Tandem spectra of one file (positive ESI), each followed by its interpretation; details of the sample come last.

{"SpectrumId": "S1", "Pepmass": 696.4384, "Z": "1+", "masses": [87.0444, 89.0599, 103.0392, 107.0704, 131.0703, 133.0860, 175.0968, 177.1126, 221.1392, 265.1650, 397.2441, 635.3848, 636.3870, 679.4100, 696.4363], "heights": [18, 100, 3, 4, 3, 44, 3, 19, 4, 3, 5, 14, 4, 16, 22], "assignment": ["C4H7O2+", "C4H9O2+ (piece *CCOCCO)", "", "", "", "", "", "C8H17O4+ (piece *CCOCCOCCOCCO)", "", "", "", "C28H59O15+ (piece *OCCOCCOCCOCCOCCOCCOCCOCCOCCOCCOCCOCCOCCOCCO)", "", "C30H63O16+ (NH3 lost)", "C30H66NO16+ (precursor)"]}
Result: Likely HO-PEG15-OH, OCCOCCOCCOCCOCCOCCOCCOCCOCCOCCOCCOCCOCCOCCOCCO (C30H62O16, [M+NH4]+). Confidence 0.87. Observed at 7.4 min. Energy setting: 30.
Chance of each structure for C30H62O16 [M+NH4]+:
HO-PEG15-OH, OCCOCCOCCOCCOCCOCCOCCOCCOCCOCCOCCOCCOCCOCCOCCO, p=0.87
other, p=0.13

{"SpectrumId": "S2", "Pepmass": 342.2130, "masses": [70.0657, 73.0290, 86.0969, 87.0446, 89.0599, 107.0494, 116.0710, 117.0548, 133.0862, 167.0706, 177.0553, 183.1490, 209.0816, 211.1445, 229.1557, 297.1914, 325.1889], "heights": [31, 52, 8, 4, 11, 4, 4, 6, 10, 100, 7, 13, 30, 9, 8, 8, 11], "assignment": ["", "C3H5O2+", "", "", "C4H9O2+", "", "", "C5H9O3+", "", "C9H11O3+", "C10H9O3+", "", "", "", "", "C13H29O7+ (CH3NO lost)", ""]}
Result: The ion is C14H32NO8+. This scan alone may not settle the call. Confidence 0.97. Observed at 6.9 min. Energy setting: 30.

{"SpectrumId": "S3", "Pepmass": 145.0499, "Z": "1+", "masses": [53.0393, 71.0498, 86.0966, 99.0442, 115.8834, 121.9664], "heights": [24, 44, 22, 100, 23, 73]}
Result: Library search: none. No confident formula. Losses from the precursor: CH2O2 to 99.0442, C2H2O3 to 71.0498. Low-mass fragments fit 99.0442 C5H7O2+, 71.0498 C4H7O+, 53.0393 C4H5+. The spectrum may be mixed. Observed at 6.9 min. Energy setting: 30.

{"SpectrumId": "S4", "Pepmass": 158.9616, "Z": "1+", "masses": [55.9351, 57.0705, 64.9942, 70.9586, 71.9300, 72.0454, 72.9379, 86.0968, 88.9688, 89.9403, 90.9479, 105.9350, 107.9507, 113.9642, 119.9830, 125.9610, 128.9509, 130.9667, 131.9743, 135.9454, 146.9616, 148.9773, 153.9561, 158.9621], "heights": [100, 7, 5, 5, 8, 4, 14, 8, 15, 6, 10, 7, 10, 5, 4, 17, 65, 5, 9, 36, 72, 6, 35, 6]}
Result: Reads as inorganic or metal-containing ion. Confidence 0.80. Observed at 7.0 min. Energy setting: 30.

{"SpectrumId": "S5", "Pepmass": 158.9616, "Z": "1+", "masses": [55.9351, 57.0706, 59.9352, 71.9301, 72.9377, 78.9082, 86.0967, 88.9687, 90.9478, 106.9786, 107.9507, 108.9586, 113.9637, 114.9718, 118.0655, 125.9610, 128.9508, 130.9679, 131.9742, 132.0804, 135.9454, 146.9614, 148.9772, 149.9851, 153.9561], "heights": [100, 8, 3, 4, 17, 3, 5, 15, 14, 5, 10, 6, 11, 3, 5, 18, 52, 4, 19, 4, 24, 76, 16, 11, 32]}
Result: Reads as inorganic or metal-containing ion. Confidence 0.80. Observed at 7.3 min. Energy setting: 30.

{"SpectrumId": "S6", "Pepmass": 187.1266, "Z": "1+", "masses": [55.0550, 55.9351, 83.0859, 88.0218, 105.0483, 123.9457, 146.9620, 163.9403, 181.9508, 187.1266], "heights": [4, 3, 23, 100, 4, 3, 6, 4, 6, 41], "assignment": ["C4H7+", "", "C6H11+", "C3H6NS+ (C6H13N lost)", "", "", "", "", "", "C9H19N2S+ (precursor)"]}
Result: Tentatively 3-cyclohexyl-1,1-dimethylthiourea, CN(C)C(=S)NC1CCCCC1 or a related isomer (C9H18N2S, [M+H]+). Confidence 0.52. Observed at 7.0 min. Energy setting: 30.
Chance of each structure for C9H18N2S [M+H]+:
3-cyclohexyl-1,1-dimethylthiourea, CN(C)C(=S)NC1CCCCC1, p=0.47
other, p=0.53

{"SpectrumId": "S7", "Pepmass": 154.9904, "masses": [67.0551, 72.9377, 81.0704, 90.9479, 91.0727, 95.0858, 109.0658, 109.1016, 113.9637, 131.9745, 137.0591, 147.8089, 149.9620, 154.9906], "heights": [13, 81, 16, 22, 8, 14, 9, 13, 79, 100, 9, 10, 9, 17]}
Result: Reads as inorganic or metal-containing ion. Confidence 0.80. Observed at 7.1 min. Energy setting: 30.

{"SpectrumId": "S8", "Pepmass": 207.0657, "masses": [78.0778, 91.0543, 118.0654, 119.0495, 119.0685, 130.0656, 131.0688, 132.0814, 133.0845, 146.0586, 147.0444, 147.0637, 154.1938, 157.0399, 161.0799, 163.0392, 164.0487, 171.0640, 175.0393, 176.0421, 179.0716, 189.0739, 192.0422, 207.0656], "heights": [4, 37, 7, 74, 23, 7, 23, 6, 9, 5, 70, 19, 5, 7, 39, 5, 5, 13, 100, 4, 6, 38, 15, 58], "assignment": ["", "C7H7+", "", "C8H7O+ (C3H4O3 lost)", "", "", "", "", "", "", "C9H7O2+ (C2H4O2 lost)", "", "", "", "", "C9H7O3+ (C2H4O lost)", "", "", "C10H7O3+ (CH4O lost)", "", "", "", "C10H8O4+•", "C11H11O4+ (precursor)"]}
Result: The ion is C11H11O4+. This scan alone may not settle the call. Confidence 0.95. Observed at 7.3 min. Energy setting: 30.
Chance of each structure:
Sinapic acid, COc1cc(C=CC(=O)O)cc(OC)c1O as [M+H-H2O]+, p=0.05
methyl (E)-3-(3-formyl-4-hydroxyphenyl)prop-2-enoate, COC(=O)C=Cc1ccc(O)c(C=O)c1 as [M+H]+, p=0.03
Garjasmin, COC(=O)C1=COC2OCC3(O)C=CC1C23 as [M+H-H2O]+, p=0.03
other, p=0.89

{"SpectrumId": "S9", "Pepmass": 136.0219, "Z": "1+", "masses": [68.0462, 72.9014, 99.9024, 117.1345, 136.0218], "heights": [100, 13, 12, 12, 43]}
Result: Best ion formula, uncertain: C7H6NS+. Some main peaks are unassigned, so the spectrum may be mixed. Observed at 7.2 min. Energy setting: 30.

{"SpectrumId": "S10", "Pepmass": 303.1710, "masses": [89.0600, 124.0758, 138.0917, 180.1023, 181.1053, 303.1704], "heights": [4, 23, 4, 100, 4, 6], "assignment": ["", "C7H10NO+", "C8H12NO+", "C10H14NO2+", "", "C17H23N2O3+ (precursor)"]}
Result: Best ion formula, uncertain: C17H23N2O3+. Confidence 0.53. Observed at 7.7 min. Energy setting: 30.

{"SpectrumId": "S11", "Pepmass": 174.1281, "Z": "1+", "masses": [87.0444, 88.0218, 91.0544, 118.0651, 130.0657, 132.0808, 144.0811, 145.0885, 146.0952, 158.0966, 159.1047, 174.1280], "heights": [2, 2, 2, 6, 2, 16, 3, 3, 2, 2, 5, 100], "assignment": ["", "", "C7H7+ (C5H9N lost)", "C8H8N+ (C4H8 lost)", "C9H8N+ (C3H8 lost)", "C9H10N+ (C3H6 lost)", "C10H10N+ (C2H6 lost)", "C10H11N+•", "", "C11H12N+ (CH4 lost)", "C11H13N+•", "C12H16N+ (precursor)"]}
Result: [M+H]+ of C12H15N; best candidate, uncertain: 2,2,4-Trimethyl-1,2-dihydroquinoline, CC1=CC(C)(C)Nc2ccccc21. Class: Quinolines and derivatives. Confidence 0.65. Observed at 7.3 min. Energy setting: 30.
Chance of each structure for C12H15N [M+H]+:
2,2,4-Trimethyl-1,2-dihydroquinoline, CC1=CC(C)(C)Nc2ccccc21, p=0.65
other, p=0.35

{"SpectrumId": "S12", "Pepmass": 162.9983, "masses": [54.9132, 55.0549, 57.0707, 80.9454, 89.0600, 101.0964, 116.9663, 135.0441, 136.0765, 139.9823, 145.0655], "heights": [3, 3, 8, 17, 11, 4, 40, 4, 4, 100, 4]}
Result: Reads as inorganic or metal-containing ion. Confidence 0.80. The spectrum may be mixed. Observed at 6.7 min. Energy setting: 30.

{"SpectrumId": "S13", "Pepmass": 84.0811, "Z": "1+", "masses": [55.0549, 56.0502, 67.0547, 67.9771, 84.0810], "heights": [4, 54, 5, 23, 100], "assignment": ["C4H7+ (CH3N lost)", "C3H6N+ (C2H4 lost)", "C5H7+ (NH3 lost)", "", "C5H10N+ (precursor)"]}
Result: Likely formula C5H9N ([M+H]+, ion C5H10N+). Confidence 0.71. Observed at 7.0 min. Energy setting: 30.
Chance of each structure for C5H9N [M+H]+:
Pentanenitrile, CCCCC#N, p=0.35
2-Methylbutyronitrile, CCC(C)C#N, p=0.06
2,4-dimethyl-1,2-dihydroazete, CC1=CC(C)N1, p=0.03
other, p=0.56

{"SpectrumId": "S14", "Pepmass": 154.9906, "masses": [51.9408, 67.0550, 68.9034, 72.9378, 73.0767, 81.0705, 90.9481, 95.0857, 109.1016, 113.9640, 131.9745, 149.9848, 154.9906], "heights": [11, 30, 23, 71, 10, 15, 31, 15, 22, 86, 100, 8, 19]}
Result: Reads as inorganic or metal-containing ion. Confidence 0.80. Observed at 7.4 min. Energy setting: 30.

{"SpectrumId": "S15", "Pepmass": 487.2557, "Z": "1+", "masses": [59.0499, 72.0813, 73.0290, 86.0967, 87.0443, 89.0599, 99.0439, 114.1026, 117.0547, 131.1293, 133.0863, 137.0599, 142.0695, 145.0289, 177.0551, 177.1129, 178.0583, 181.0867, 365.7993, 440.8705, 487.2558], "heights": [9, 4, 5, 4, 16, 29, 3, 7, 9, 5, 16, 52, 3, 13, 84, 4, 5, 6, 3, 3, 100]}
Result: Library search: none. Candidate ion formulas, none certain: C25H35N4O6+ (92% of fragment height). Low-mass fragments fit 131.1293 C5H15N4+, 117.0547 C5H9O3+, 114.1026 C5H12N3+, 89.0599 C4H9O2+, 87.0443 C4H7O2+, 73.0290 C3H5O2+, 72.0813 C4H10N+, 59.0499 C3H7O+. Observed at 7.6 min. Energy setting: 30.

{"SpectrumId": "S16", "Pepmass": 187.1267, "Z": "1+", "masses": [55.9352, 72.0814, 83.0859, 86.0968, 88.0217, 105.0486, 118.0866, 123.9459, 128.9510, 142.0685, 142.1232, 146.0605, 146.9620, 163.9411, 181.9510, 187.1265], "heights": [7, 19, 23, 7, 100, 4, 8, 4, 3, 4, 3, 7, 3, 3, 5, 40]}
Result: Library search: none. No confident formula. Low-mass fragments fit 86.0968 C5H12N+, 83.0859 C6H11+, 72.0814 C4H10N+. Observed at 7.3 min. Energy setting: 30.

{"SpectrumId": "S17", "Pepmass": 372.2597, "Z": "1+", "masses": [59.0498, 70.0658, 86.0968, 87.0442, 89.0598, 91.0575, 131.0703, 133.0860, 147.0646, 175.0978, 177.1127, 197.1954, 203.8353, 213.9371, 214.1272, 221.1386, 239.1490, 279.1806, 285.0073, 287.0086, 296.8418, 296.8752, 297.1893, 355.2330], "heights": [10, 8, 13, 21, 100, 14, 8, 97, 6, 7, 15, 5, 5, 5, 5, 12, 9, 6, 7, 6, 7, 6, 8, 49], "assignment": ["C3H7O+", "", "", "C4H7O2+", "C4H9O2+", "", "C6H11O3+", "", "C6H11O4+", "", "C8H17O4+", "", "", "", "", "", "C10H23O6+", "C13H27O6+ (C3H11NO2 lost)", "", "", "", "", "", "C16H35O8+ (NH3 lost)"]}
Result: Likely formula C16H34O8 ([M+NH4]+, ion C16H38NO8+). Class: Organooxygen compounds. This scan alone may not settle the call. Confidence 0.93. Observed at 6.9 min. Energy setting: 30.
Chance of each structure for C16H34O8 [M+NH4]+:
COCCOCCOCCOCCOCCOCCOCCOC, p=0.07
CC(O)COC(C)COCCOCCOCCOCCOCCO (in silico), p=0.05
OCCCOCCOCCOCCOCCOCCOCCCO, p=0.03
other, p=0.85

{"SpectrumId": "S18", "Pepmass": 174.1281, "Z": "1+", "masses": [51.0654, 86.0966, 87.0443, 88.0217, 118.0651, 130.0322, 132.0809, 145.0885, 146.0972, 158.0973, 159.1045, 174.1279], "heights": [1, 2, 2, 2, 5, 2, 19, 3, 2, 2, 4, 100], "assignment": ["", "C5H12N+ (C7H4 lost)", "", "", "C8H8N+ (C4H8 lost)", "", "C9H10N+ (C3H6 lost)", "C10H11N+•", "C10H12N+ (C2H4 lost)", "C11H12N+ (CH4 lost)", "C11H13N+•", "C12H16N+ (precursor)"]}
Result: [M+H]+ of C12H15N; best candidate, uncertain: 2,2,4-Trimethyl-1,2-dihydroquinoline, CC1=CC(C)(C)Nc2ccccc21. Class: Quinolines and derivatives. Confidence 0.65. Observed at 6.8 min. Energy setting: 30.
Chance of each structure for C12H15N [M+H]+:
2,2,4-Trimethyl-1,2-dihydroquinoline, CC1=CC(C)(C)Nc2ccccc21, p=0.65
other, p=0.35

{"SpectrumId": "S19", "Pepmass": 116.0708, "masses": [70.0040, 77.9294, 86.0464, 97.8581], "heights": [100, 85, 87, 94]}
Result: The ion is C5H10NO2+. Possibly formed in the source. Some main peaks are unassigned, so the spectrum may be mixed. Observed at 6.9 min. Energy setting: 30.

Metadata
Acquired on: Thermo Scientific Q Exactive Plus
